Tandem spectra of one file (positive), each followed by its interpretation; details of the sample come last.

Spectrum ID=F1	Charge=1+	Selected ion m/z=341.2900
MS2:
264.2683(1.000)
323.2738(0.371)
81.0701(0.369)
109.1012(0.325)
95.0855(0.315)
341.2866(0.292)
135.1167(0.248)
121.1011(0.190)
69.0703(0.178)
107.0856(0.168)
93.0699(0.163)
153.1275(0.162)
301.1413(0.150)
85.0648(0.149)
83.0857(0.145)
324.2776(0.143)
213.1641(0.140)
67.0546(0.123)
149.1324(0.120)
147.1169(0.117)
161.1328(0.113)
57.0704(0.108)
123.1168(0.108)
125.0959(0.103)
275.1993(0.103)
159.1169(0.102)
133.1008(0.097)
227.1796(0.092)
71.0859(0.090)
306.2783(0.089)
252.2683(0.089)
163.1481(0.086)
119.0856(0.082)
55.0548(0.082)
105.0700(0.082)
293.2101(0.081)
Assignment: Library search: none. No confident formula. Fragments with one fitting formula: 135.1167 C10H15+, 133.1008 C10H13+, 123.1168 C9H15+, 121.1011 C9H13+, 119.0856 C9H11+, 109.1012 C8H13+, 107.0856 C8H11+, 105.0700 C8H9+, 95.0855 C7H11+, 93.0699 C7H9+, 83.0857 C6H11+, 81.0701 C6H9+, 71.0859 C5H11+, 69.0703 C5H9+, 67.0546 C5H7+, 57.0704 C4H9+, 55.0548 C4H7+. tR 5.4 min.

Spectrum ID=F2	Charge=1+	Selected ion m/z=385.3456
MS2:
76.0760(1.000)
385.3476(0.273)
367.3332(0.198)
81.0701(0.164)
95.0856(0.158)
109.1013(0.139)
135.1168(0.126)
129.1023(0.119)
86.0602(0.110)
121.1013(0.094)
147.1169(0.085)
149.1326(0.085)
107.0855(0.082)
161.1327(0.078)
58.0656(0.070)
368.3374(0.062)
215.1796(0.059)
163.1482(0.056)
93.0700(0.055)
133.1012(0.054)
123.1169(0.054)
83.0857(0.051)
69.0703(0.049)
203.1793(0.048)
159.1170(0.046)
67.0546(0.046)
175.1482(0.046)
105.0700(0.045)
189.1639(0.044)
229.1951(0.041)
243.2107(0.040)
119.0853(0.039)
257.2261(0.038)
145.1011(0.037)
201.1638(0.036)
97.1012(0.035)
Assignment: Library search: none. No confident formula. Fragments with one fitting formula: 163.1482 C12H19+, 161.1327 C12H17+, 149.1326 C11H17+, 147.1169 C11H15+, 135.1168 C10H15+, 133.1012 C10H13+, 123.1169 C9H15+, 121.1013 C9H13+, 109.1013 C8H13+, 107.0855 C8H11+, 95.0856 C7H11+, 93.0700 C7H9+, 86.0602 C4H8NO+, 83.0857 C6H11+, 81.0701 C6H9+, 76.0760 C3H10NO+, 58.0656 C3H8N+. tR 5.5 min.

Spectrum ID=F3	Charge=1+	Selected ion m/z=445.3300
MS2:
151.0755(1.000) C9H11O2+
191.1067(0.453) C12H15O2+
177.0912(0.315) C11H13O2+
205.1224(0.217) C13H17O2+
428.3280(0.169) C28H44O3+•
189.0911(0.094) C12H13O2+
400.3338(0.089)
150.0676(0.089)
81.0700(0.082) C6H9+
95.0856(0.079) C7H11+
152.0795(0.067)
187.1119(0.063) C13H15O+
427.3204(0.060) C28H43O3+ (H2O lost)
185.0963(0.060) C13H13O+
69.0702(0.058) C5H9+
135.0805(0.058) C9H11O+
109.1012(0.057) C8H13+
165.0911(0.050) C10H13O2+
97.1012(0.043) C7H13+
175.1120(0.043) C12H15O+
83.0857(0.041) C6H11+
173.0965(0.038)
178.0947(0.037)
203.1069(0.037)
192.1099(0.036)
123.1170(0.036)
163.0755(0.036)
219.1384(0.034)
199.1120(0.033)
107.0856(0.031)
164.0831(0.030)
206.1259(0.029)
135.1165(0.027)
55.0547(0.025)
149.0965(0.025)
149.1329(0.024)
Assignment: C28H45O4+; most likely C28H44O4 as [M+H]+. No structure assigned. tR 6.0 min.

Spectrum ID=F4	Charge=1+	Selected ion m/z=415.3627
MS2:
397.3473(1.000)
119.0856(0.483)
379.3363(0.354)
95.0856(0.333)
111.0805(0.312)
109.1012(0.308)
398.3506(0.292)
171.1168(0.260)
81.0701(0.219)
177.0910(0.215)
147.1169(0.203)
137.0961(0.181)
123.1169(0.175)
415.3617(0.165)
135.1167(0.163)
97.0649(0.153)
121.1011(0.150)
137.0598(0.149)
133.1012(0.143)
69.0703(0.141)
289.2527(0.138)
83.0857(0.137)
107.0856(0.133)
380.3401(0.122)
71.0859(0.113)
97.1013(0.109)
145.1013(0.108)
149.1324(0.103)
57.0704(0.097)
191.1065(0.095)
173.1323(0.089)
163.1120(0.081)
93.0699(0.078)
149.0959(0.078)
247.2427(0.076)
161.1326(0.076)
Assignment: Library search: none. No confident formula. Fragments with one fitting formula: 173.1323 C13H17+, 171.1168 C13H15+, 161.1326 C12H17+, 149.1324 C11H17+, 147.1169 C11H15+, 145.1013 C11H13+, 135.1167 C10H15+, 133.1012 C10H13+, 123.1169 C9H15+, 121.1011 C9H13+, 119.0856 C9H11+, 109.1012 C8H13+, 107.0856 C8H11+, 97.1013 C7H13+, 95.0856 C7H11+, 93.0699 C7H9+, 83.0857 C6H11+, 81.0701 C6H9+, 71.0859 C5H11+, 69.0703 C5H9+, 57.0704 C4H9+. tR 5.7 min.

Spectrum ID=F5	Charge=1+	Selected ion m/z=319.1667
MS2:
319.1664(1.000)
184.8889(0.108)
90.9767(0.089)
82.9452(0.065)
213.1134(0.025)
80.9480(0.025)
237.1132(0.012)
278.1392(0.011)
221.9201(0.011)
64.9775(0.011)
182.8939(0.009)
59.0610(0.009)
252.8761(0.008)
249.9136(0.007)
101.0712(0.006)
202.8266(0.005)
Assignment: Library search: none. No confident formula. Fragments with one fitting formula: 101.0712 C4H9N2O+, 59.0610 C2H7N2+. tR 7.7 min.

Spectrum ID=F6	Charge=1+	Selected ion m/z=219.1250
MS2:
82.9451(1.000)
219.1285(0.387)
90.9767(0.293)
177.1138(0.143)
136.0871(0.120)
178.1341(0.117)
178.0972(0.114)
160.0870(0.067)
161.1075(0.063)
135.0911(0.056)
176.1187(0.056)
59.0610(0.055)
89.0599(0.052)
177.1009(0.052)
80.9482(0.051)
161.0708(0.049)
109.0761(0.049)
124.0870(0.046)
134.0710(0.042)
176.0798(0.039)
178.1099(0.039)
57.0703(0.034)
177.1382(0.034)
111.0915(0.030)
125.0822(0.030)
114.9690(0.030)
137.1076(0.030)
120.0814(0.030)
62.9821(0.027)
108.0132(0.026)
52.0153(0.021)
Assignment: Best ion formula, uncertain: C11H15N4O+. This spectrum alone may not be enough to confirm it. tR 7.4 min.

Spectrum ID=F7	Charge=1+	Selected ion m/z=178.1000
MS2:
178.0972(1.000) precursor
126.0663(0.752) C5H8N3O+ (C4H4 lost)
59.0496(0.501) C3H7O+
137.0709(0.404) C7H9N2O+ (C2H3N lost)
136.0870(0.321) C7H10N3+ (C2H2O lost)
103.0754(0.287)
95.0604(0.222) C5H7N2+ (C4H5NO lost)
138.0659(0.218) C6H8N3O+ (C3H4 lost)
161.0709(0.195) C9H9N2O+ (NH3 lost)
136.0505(0.193) C6H6N3O+ (C3H6 lost)
135.0321(0.184)
88.0218(0.182)
118.0056(0.167)
73.0287(0.161)
54.0345(0.134) C3H4N+
137.0821(0.128)
150.1025(0.118) C8H12N3+ (CO lost)
85.0396(0.074) C3H5N2O+ (C6H7N lost)
137.1070(0.074)
137.0289(0.070)
89.0599(0.067)
136.0768(0.064) C8H10NO+ (CH2N2 lost)
119.0855(0.055)
120.0028(0.055)
135.0919(0.054) C8H11N2+ (HNCO lost)
162.0665(0.054) C8H8N3O+ (CH4 lost)
155.9757(0.049)
134.0960(0.048)
135.0675(0.047)
151.0865(0.047) C8H11N2O+ (HCN lost)
134.0712(0.047) C7H8N3+ (C2H4O lost)
109.0759(0.044) C6H9N2+ (C3H3NO lost)
133.0763(0.043) C8H9N2+ (CH3NO lost)
96.0806(0.043) C6H10N+ (C3H2N2O lost)
149.0230(0.041)
138.0556(0.038)
Assignment: Best ion formula, uncertain: C9H12N3O+. tR 6.3 min.

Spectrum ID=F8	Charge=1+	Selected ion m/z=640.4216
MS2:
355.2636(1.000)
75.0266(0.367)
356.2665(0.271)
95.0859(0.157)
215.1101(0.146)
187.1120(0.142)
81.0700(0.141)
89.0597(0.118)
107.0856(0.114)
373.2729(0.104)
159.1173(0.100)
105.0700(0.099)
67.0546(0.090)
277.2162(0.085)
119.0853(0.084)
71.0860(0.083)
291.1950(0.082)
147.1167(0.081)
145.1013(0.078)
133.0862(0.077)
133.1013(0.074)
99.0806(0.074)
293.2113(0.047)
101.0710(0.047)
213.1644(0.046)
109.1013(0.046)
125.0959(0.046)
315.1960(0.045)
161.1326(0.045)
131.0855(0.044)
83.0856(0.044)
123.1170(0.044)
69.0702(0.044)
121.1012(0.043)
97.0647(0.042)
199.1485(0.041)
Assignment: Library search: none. No confident formula. Fragments with one fitting formula: 159.1173 C12H15+, 147.1167 C11H15+, 145.1013 C11H13+, 133.1013 C10H13+, 119.0853 C9H11+, 107.0856 C8H11+, 105.0700 C8H9+, 95.0859 C7H11+, 89.0597 C4H9O2+, 81.0700 C6H9+, 71.0860 C5H11+, 67.0546 C5H7+. tR 5.5 min.

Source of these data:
Source: Rattus norvegicus
MS platform: Q Exactive
Study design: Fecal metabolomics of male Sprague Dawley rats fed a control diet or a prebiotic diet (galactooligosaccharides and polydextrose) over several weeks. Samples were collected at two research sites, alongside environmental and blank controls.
Sample: material: feces
Data set: ONR RatStudy
